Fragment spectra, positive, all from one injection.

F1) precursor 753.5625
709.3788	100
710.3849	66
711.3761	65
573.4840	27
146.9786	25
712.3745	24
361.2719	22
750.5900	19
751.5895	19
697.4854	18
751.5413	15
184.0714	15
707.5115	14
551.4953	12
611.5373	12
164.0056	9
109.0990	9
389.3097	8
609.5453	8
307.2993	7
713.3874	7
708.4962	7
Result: Best ion formula, uncertain: C43H79NO7P+. What was isolated is the M+1 isotope of that ion. Retention time: 723 s.

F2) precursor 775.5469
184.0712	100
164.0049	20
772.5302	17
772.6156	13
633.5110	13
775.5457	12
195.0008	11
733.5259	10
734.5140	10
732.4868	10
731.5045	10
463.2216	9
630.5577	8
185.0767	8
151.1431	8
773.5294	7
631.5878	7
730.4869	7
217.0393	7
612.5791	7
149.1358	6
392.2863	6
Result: Best ion formula, uncertain: C45H77NO7P+. What was isolated is the M+1 isotope of that ion. Retention time: 783 s.

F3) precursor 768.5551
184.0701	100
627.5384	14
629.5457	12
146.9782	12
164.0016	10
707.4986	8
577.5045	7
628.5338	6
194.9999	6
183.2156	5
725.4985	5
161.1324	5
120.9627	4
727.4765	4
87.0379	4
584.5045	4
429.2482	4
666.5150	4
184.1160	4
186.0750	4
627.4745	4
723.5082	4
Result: Best ion formula, uncertain: C43H79NO8P+. A better scan would help confirm this. Retention time: 698 s.

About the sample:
Source: Homo sapiens
Instrument: maXis
Preparation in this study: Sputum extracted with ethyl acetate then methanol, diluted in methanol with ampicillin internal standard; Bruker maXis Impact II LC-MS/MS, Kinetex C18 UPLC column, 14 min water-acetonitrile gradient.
Material: sputum
Method: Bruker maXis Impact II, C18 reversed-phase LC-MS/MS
Clinical group: cystic fibrosis
Extract: ethyl acetate and methanol
Title: Longitudinal CF Sputum Samples
